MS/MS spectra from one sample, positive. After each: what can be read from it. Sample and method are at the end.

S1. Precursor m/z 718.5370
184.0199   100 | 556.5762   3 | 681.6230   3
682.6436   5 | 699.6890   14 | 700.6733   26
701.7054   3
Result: Ion formula probably C39H77NO8P+. This scan alone may not settle the call. Retention 17.4 min.

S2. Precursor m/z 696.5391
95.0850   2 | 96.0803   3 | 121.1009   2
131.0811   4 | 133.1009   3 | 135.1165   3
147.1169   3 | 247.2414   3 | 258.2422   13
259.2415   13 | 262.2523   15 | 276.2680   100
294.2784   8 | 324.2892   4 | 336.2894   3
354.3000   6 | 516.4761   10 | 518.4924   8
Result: A weak lead: HexCer 34:3;O2, C40H73NO8, [M+H]+. Confidence 0.59. Retention 17.4 min.
Annotated peaks: 518.4924 C34H64NO2+; 516.4761 C34H62NO2+; 354.3000 C21H40NO3+; 324.2892 C20H38NO2+; 294.2784 C19H36NO+; 276.2680 C19H34N+; 262.2523 C18H32N+; 259.2415 C19H31+; 258.2422 C15H32NO2+

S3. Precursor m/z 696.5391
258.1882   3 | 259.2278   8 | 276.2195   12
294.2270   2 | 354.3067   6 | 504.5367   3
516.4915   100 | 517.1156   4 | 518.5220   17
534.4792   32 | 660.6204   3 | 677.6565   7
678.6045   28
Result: Composition C40H74NO8+; not identified further. This scan alone may not settle the call. Retention 17.4 min.

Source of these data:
Source given for the study: soil microbial community
MS platform: LTQ Orbitrap Velos Pro
Preparation in this study: Soil extracted with MPLEx (chloroform/methanol/water); lipid layer analysed by reversed-phase LC-MS/MS (CSH C18, 34 min gradient) on an LTQ Orbitrap Velos Pro, positive mode, HCD and CID.
Material: arid grassland soil
Treatment: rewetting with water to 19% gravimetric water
Time: 90 min after wet-up
Method: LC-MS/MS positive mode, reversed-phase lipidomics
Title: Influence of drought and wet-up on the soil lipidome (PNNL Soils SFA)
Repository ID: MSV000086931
